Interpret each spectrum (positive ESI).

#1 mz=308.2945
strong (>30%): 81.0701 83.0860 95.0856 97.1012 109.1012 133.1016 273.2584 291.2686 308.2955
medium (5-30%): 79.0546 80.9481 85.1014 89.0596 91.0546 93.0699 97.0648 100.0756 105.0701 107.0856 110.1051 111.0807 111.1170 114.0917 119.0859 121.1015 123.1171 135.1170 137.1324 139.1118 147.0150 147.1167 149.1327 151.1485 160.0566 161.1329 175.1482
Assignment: C20H38NO+; most likely C20H37NO as [M+H]+. No structure assigned. It comes off at 650 s.
Peaks: 308.2955 C20H38NO+ (precursor); 291.2686 C20H35O+ (NH3 lost); 273.2584 C20H33+ (H2O + NH3 lost); 161.1329 C12H17+ (C8H21NO lost); 151.1485 C11H19+ (C9H19NO lost); 149.1327 C11H17+ (C9H21NO lost); 147.1167 C11H15+ (C9H23NO lost); 139.1118 C9H15O+ (C11H23N lost); 137.1324 C10H17+ (C10H21NO lost); 135.1170 C10H15+ (C10H23NO lost); 133.1016 C10H13+ (C10H25NO lost); 123.1171 C9H15+ (C11H23NO lost); 121.1015 C9H13+ (C11H25NO lost); 119.0859 C9H11+ (C11H27NO lost); 114.0917 C6H12NO+ (C14H26 lost); 111.1170 C8H15+ (C12H23NO lost); 111.0807 C7H11O+ (C13H27N lost); 109.1012 C8H13+ (C12H25NO lost); 107.0856 C8H11+; 105.0701 C8H9+; 100.0756 C5H10NO+; 97.1012 C7H13+; 97.0648 C6H9O+; 95.0856 C7H11+; 93.0699 C7H9+; 91.0546 C7H7+; 85.1014 C6H13+; 83.0860 C6H11+; 81.0701 C6H9+; 79.0546 C6H7+

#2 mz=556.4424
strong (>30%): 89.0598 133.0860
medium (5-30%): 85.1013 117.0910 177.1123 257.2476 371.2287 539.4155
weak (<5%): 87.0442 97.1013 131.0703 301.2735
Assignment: Tentatively Octaethylene glycol monododecyl ether, CCCCCCCCCCCCOCCOCCOCCOCCOCCOCCOCCOCCO or a related isomer (C28H58O9, [M+NH4]+). It comes off at 651 s.
Ranked candidates for C28H58O9 [M+NH4]+: Octaethylene glycol monododecyl ether, CCCCCCCCCCCCOCCOCCOCCOCCOCCOCCOCCOCCO, p=0.58; none of these, p=0.42
Peaks: 539.4155 C28H59O9+ (NH3 lost); 371.2287 C16H35O9+ (C12H27N lost); 301.2735 C18H37O3+; 257.2476 C16H33O2+; 177.1123 C8H17O4+; 133.0860 C6H13O3+; 131.0703 C6H11O3+; 117.0910 C6H13O2+; 97.1013 C7H13+; 89.0598 C4H9O2+; 87.0442 C4H7O2+; 85.1013 C6H13+

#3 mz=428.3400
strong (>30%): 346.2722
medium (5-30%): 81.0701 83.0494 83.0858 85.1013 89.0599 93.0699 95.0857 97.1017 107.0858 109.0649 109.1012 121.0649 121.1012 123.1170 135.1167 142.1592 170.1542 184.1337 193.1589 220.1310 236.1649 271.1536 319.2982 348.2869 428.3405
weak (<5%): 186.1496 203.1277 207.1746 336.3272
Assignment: Fragments with one fitting formula: 170.1542 C10H20NO+, 142.1592 C9H20N+, 135.1167 C10H15+, 123.1170 C9H15+, 121.1012 C9H13+, 121.0649 C8H9O+, 109.1012 C8H13+, 109.0649 C7H9O+, 107.0858 C8H11+, 97.1017 C7H13+, 95.0857 C7H11+, 93.0699 C7H9+, 89.0599 C4H9O2+, 85.1013 C6H13+, 83.0858 C6H11+, 83.0494 C5H7O+, 81.0701 C6H9+. It comes off at 651 s.

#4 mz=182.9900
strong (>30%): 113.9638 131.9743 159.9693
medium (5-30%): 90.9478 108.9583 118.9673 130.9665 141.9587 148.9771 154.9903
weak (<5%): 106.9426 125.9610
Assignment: Likely inorganic or metal-containing ion. It comes off at 651 s.

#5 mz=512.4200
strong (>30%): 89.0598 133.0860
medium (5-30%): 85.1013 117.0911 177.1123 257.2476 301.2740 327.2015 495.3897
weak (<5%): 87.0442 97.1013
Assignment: Fragments with one fitting formula: 133.0860 C6H13O3+, 117.0911 C6H13O2+, 89.0598 C4H9O2+, 85.1013 C6H13+. It comes off at 652 s.

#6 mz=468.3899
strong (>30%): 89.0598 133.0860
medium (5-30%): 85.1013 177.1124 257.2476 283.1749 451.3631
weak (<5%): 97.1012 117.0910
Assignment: C24H54NO7+; most likely C24H50O7 as [M+NH4]+. No structure assigned. Likely class: Organooxygen compounds. It comes off at 653 s.
Ranked candidates for C24H50O7 [M+NH4]+: Hexaethylene glycol monododecyl ether, CCCCCCCCCCCCOCCOCCOCCOCCOCCOCCO, p=0.38; CCCCCCCCCCC(C)OCCOCCOCCOCCOCCOCCO (in silico), p=0.05; none of these, p=0.57
Peaks: 451.3631 C24H51O7+ (NH3 lost); 283.1749 C12H27O7+ (C12H27N lost); 257.2476 C16H33O2+; 117.0910 C6H13O2+; 97.1012 C7H13+; 85.1013 C6H13+

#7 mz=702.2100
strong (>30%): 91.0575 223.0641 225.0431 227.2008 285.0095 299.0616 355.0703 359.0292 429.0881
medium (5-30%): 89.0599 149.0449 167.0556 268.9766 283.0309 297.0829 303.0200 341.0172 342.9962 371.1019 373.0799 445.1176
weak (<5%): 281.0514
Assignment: Likely siloxane background ion. It comes off at 653 s.

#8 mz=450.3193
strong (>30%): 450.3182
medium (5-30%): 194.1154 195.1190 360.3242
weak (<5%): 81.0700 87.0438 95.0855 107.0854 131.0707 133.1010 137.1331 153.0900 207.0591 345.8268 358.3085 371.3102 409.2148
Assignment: Ion formula probably C24H45NNaO5+. It comes off at 653 s.
Peaks: 450.3182 C24H45NNaO5+ (precursor); 360.3242 C22H43NNaO+ (C2H2O4 lost); 358.3085 C22H41NNaO+ (C2H4O4 lost); 194.1154 C9H17NNaO2+; 137.1331 C10H17+; 133.1010 C10H13+; 131.0707 C6H11O3+; 107.0854 C8H11+; 95.0855 C7H11+; 87.0438 C4H7O2+; 81.0700 C6H9+

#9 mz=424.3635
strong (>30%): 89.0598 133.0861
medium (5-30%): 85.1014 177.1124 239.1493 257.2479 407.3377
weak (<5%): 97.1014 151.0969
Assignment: [M+NH4]+ of C22H46O6; probably Laureth-5, CCCCCCCCCCCCOCCOCCOCCOCCOCCO or a near isomer. Likely class: Organooxygen compounds. It comes off at 654 s.
Ranked candidates for C22H46O6 [M+NH4]+: Laureth-5, CCCCCCCCCCCCOCCOCCOCCOCCOCCO, p=0.82; none of these, p=0.18
Peaks: 407.3377 C22H47O6+ (NH3 lost); 239.1493 C10H23O6+ (C12H27N lost); 151.0969 C6H15O4+; 97.1014 C7H13+; 85.1014 C6H13+

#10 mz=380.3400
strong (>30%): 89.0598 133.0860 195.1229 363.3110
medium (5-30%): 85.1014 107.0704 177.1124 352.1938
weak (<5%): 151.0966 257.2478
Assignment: Fragments with one fitting formula: 133.0860 C6H13O3+, 107.0704 C4H11O3+, 89.0598 C4H9O2+, 85.1014 C6H13+. It comes off at 654 s.

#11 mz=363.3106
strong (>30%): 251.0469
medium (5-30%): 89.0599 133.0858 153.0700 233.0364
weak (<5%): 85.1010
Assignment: Ion formula C20H43O5+; adduct and structure open. Some main peaks are unassigned, so the spectrum may be mixed. It comes off at 655 s.

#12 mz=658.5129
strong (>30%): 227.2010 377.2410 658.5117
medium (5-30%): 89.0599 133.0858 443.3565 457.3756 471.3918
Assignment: Ion formula probably C33H72NO11+. This scan alone may not settle the call. It comes off at 658 s.
Ranked candidates for C33H68O11 [M+NH4]+: C13-Alcohol-10-ethoxylate, CCCCCCCCCCCCCOCCOCCOCCOCCOCCOCCOCCOCCOCCOCCO, p=0.23; CC(C)CCCCCCCCCCOCCOCCOCCOCCOCCOCCOCCOCCOCCOCCO, p=0.03; none of these, p=0.74
Peaks: 658.5117 C33H72NO11+ (precursor); 227.2010 C14H27O2+; 133.0858 C6H13O3+; 89.0599 C4H9O2+

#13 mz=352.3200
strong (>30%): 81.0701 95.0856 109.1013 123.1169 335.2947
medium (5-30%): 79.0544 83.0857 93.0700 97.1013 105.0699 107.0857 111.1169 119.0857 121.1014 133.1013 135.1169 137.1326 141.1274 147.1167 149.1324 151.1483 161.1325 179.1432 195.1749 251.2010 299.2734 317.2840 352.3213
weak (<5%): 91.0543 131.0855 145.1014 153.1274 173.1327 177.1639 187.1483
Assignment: Tentatively the lipid FA 22:3 (C22H38O2, [M+NH4]+). It comes off at 659 s.
Peaks: 352.3213 C22H42NO2+ (precursor); 335.2947 C22H39O2+ (NH3 lost); 317.2840 C22H37O+ (H2O + NH3 lost); 299.2734 C22H35+ (2 H2O + NH3 lost); 251.2010 C16H27O2+ (C6H15N lost); 195.1749 C13H23O+ (C9H19NO lost); 187.1483 C14H19+ (C8H23NO2 lost); 179.1432 C12H19O+ (C10H23NO lost); 177.1639 C13H21+ (C9H21NO2 lost); 173.1327 C13H17+ (C9H25NO2 lost); 161.1325 C12H17+ (C10H25NO2 lost); 153.1274 C10H17O+ (C12H25NO lost); 151.1483 C11H19+; 149.1324 C11H17+; 147.1167 C11H15+; 145.1014 C11H13+; 141.1274 C9H17O+; 137.1326 C10H17+; 135.1169 C10H15+; 133.1013 C10H13+; 131.0855 C10H11+; 123.1169 C9H15+; 121.1014 C9H13+; 119.0857 C9H11+; 111.1169 C8H15+; 109.1013 C8H13+; 107.0857 C8H11+; 105.0699 C8H9+; 97.1013 C7H13+; 95.0856 C7H11+; 93.0700 C7H9+; 91.0543 C7H7+; 83.0857 C6H11+; 81.0701 C6H9+; 79.0544 C6H7+

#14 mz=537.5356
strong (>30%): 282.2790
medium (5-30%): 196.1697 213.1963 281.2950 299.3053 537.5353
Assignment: Tentatively N-[2-(hexadecanoylamino)ethyl]hexadecanamide, CCCCCCCCCCCCCCCC(=O)NCCNC(=O)CCCCCCCCCCCCCCC or a related isomer (C34H68N2O2, [M+H]+). It comes off at 662 s.
Ranked candidates for C34H68N2O2 [M+H]+: N-[2-(hexadecanoylamino)ethyl]hexadecanamide, CCCCCCCCCCCCCCCC(=O)NCCNC(=O)CCCCCCCCCCCCCCC, p=0.42; 2-hexyl-N-[2-(2-hexyldecanoylamino)ethyl]decanamide, CCCCCCCCC(CCCCCC)C(=O)NCCNC(=O)C(CCCCCC)CCCCCCCC, p=0.04; none of these, p=0.54
Peaks: 537.5353 C34H69N2O2+ (precursor); 299.3053 C18H39N2O+; 282.2790 C18H36NO+; 281.2950 C18H37N2+; 213.1963 C12H25N2O+; 196.1697 C12H22NO+

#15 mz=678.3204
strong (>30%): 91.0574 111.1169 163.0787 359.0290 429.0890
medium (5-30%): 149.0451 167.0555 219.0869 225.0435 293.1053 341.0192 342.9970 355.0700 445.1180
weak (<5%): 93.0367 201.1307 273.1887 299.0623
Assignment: Likely siloxane background ion. It comes off at 666 s.

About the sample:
Source given for the study: environmental samples
Acquired on: Q Exactive
Material: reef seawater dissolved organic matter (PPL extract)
Extract: solid-phase extraction (PPL)
Setting: coral reef, Moorea
Data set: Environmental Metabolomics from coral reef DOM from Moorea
